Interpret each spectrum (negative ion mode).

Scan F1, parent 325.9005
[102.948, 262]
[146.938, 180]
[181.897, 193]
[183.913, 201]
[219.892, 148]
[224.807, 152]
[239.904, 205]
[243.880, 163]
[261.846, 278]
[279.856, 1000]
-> Likely inorganic or metal-containing ion. The spectrum may be mixed. Elutes at 3.8 min. Collision energy 40.

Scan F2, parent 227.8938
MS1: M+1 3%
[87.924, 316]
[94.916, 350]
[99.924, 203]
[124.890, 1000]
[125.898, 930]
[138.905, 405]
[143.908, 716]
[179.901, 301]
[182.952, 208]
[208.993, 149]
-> Likely inorganic or metal-containing ion. Elutes at 3.8 min. Collision energy 40.

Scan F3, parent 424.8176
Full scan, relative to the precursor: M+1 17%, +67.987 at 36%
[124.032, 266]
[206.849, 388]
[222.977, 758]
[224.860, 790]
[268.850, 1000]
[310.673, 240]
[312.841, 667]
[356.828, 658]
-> Likely inorganic or metal-containing ion. Elutes at 3.8 min. Collision energy 40.

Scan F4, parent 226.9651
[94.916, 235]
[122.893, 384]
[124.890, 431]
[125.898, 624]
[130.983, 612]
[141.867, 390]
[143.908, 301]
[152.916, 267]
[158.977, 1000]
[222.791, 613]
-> Likely inorganic or metal-containing ion. The spectrum may be mixed. Elutes at 3.9 min. Collision energy 40.

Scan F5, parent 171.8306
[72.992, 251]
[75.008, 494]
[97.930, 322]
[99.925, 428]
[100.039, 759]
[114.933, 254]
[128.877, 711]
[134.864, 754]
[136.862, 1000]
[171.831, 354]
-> Likely inorganic or metal-containing ion. The spectrum may be mixed. Elutes at 3.9 min. Collision energy 40.

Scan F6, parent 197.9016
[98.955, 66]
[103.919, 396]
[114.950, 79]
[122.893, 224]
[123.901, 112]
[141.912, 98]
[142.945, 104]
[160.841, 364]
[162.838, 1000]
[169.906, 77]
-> Likely inorganic or metal-containing ion. The spectrum may be mixed. Elutes at 3.9 min. Collision energy 40.

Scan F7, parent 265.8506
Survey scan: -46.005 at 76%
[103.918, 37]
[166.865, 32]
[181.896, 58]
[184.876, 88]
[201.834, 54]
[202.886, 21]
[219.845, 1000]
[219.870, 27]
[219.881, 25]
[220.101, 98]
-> Likely inorganic or metal-containing ion. Elutes at 3.9 min. Collision energy 40.

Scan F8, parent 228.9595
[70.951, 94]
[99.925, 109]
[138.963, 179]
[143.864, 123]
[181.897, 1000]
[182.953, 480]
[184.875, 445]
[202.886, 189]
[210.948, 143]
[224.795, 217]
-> Likely inorganic or metal-containing ion. The spectrum may be mixed. Elutes at 3.9 min. Collision energy 40.

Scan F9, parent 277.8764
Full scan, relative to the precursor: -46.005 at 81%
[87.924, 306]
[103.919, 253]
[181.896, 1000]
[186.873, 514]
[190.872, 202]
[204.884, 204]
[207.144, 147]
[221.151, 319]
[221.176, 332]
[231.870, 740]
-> Likely inorganic or metal-containing ion. Elutes at 3.9 min. Collision energy 40.

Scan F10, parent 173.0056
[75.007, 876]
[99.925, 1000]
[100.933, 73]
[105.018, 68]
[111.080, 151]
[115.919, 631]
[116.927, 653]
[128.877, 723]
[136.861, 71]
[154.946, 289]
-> Likely inorganic or metal-containing ion. The spectrum may be mixed. Elutes at 3.9 min. Collision energy 40.

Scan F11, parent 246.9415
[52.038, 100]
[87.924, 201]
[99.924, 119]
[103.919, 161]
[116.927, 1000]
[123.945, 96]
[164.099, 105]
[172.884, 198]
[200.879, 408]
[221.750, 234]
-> Likely inorganic or metal-containing ion. The spectrum may be mixed. Elutes at 3.9 min. Collision energy 40.

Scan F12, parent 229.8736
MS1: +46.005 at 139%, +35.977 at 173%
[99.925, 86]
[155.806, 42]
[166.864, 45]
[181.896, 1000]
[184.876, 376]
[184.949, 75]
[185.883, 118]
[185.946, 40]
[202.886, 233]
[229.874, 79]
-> Likely inorganic or metal-containing ion. Elutes at 3.9 min. Collision energy 40.

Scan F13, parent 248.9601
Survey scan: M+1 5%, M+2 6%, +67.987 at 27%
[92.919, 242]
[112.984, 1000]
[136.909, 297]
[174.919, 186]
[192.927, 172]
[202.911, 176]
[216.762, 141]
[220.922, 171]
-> Likely inorganic or metal-containing ion. A better scan would help confirm this. Elutes at 3.9 min. Collision energy 40.

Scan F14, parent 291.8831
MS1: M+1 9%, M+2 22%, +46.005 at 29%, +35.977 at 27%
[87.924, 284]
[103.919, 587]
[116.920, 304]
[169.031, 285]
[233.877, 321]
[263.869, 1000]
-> Likely inorganic or metal-containing ion. Elutes at 3.9 min. Collision energy 40.

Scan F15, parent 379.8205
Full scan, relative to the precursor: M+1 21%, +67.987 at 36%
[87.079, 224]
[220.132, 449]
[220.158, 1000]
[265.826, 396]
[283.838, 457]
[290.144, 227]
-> Likely inorganic or metal-containing ion. A better scan would help confirm this. Elutes at 3.9 min. Collision energy 40.

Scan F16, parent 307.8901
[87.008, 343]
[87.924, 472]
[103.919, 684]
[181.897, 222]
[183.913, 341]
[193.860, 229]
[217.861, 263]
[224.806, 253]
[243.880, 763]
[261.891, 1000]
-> Likely inorganic or metal-containing ion. The spectrum may be mixed. Elutes at 3.9 min. Collision energy 40.

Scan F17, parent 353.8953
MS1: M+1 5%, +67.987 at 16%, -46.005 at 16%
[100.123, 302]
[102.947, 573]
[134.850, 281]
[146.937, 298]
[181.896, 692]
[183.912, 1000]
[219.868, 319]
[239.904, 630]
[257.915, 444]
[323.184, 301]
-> Likely inorganic or metal-containing ion. Elutes at 3.9 min. Collision energy 40.

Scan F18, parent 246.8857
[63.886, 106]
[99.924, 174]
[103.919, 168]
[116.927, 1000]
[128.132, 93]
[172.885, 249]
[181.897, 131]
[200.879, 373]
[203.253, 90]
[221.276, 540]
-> Likely inorganic or metal-containing ion. The spectrum may be mixed. Elutes at 3.9 min. Collision energy 40.

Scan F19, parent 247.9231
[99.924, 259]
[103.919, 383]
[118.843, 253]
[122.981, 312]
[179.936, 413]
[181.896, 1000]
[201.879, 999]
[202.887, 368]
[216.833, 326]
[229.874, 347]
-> Likely inorganic or metal-containing ion. The spectrum may be mixed. Elutes at 3.9 min. Collision energy 40.

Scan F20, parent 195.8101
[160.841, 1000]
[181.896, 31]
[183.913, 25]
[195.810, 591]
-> Likely inorganic or metal-containing ion. Elutes at 3.9 min. Collision energy 40.

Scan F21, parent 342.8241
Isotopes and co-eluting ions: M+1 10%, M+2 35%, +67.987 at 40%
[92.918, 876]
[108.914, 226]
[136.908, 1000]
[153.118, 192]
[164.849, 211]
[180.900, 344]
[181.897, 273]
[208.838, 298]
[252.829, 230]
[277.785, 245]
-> Likely inorganic or metal-containing ion. Elutes at 3.9 min. Collision energy 40.

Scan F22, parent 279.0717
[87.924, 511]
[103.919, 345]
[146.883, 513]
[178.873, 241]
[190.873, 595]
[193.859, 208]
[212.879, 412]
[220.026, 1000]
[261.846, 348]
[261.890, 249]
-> Likely inorganic or metal-containing ion. The spectrum may be mixed. Elutes at 3.9 min. Collision energy 40.

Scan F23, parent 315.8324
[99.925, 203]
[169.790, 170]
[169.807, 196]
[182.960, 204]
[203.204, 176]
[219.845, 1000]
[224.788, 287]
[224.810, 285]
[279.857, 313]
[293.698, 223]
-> Likely inorganic or metal-containing ion. Elutes at 3.9 min. Collision energy 40.

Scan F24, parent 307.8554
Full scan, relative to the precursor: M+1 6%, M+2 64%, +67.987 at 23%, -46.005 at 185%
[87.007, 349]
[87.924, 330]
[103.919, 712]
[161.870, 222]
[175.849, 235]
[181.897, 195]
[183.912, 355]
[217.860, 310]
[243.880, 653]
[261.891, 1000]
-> Likely inorganic or metal-containing ion. Elutes at 3.9 min. Collision energy 40.

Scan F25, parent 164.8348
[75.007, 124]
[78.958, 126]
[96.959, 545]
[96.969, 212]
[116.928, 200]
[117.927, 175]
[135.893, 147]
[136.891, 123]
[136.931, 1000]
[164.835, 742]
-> Likely inorganic or metal-containing ion. The spectrum may be mixed. Elutes at 3.9 min. Collision energy 40.

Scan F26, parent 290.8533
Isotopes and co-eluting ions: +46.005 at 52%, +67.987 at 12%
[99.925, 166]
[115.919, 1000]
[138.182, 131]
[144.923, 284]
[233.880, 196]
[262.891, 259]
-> Likely inorganic or metal-containing ion. Elutes at 3.9 min. Collision energy 40.

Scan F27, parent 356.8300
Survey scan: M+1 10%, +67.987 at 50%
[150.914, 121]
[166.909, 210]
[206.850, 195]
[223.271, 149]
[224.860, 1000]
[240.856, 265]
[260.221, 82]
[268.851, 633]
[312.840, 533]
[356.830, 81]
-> Likely inorganic or metal-containing ion. Elutes at 3.9 min. Collision energy 40.

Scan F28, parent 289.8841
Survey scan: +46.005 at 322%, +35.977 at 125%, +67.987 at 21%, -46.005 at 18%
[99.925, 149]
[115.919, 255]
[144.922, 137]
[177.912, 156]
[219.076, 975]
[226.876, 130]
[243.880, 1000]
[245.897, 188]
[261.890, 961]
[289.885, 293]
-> Likely inorganic or metal-containing ion. Elutes at 3.9 min. Collision energy 40.

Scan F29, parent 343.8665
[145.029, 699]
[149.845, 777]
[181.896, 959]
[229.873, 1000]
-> Likely inorganic or metal-containing ion. The spectrum may be mixed. Elutes at 3.9 min. Collision energy 40.

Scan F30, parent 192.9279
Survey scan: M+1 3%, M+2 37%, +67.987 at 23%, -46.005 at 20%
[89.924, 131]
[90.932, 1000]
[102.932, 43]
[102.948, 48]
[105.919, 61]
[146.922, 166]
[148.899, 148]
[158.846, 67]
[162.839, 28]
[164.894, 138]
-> Likely inorganic or metal-containing ion. Elutes at 3.9 min. Collision energy 40.

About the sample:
Sample origin: Edwardsiella tarda
MS platform: Agilent 6470A
Preparation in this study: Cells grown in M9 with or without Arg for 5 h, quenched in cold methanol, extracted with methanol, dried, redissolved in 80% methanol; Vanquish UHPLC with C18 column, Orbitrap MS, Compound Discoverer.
Run details: treatment: exogenous L-arginine; strain: ATCC 15947; medium: M9 minimal medium; material: Bacterial cells; time: 5 h
Title: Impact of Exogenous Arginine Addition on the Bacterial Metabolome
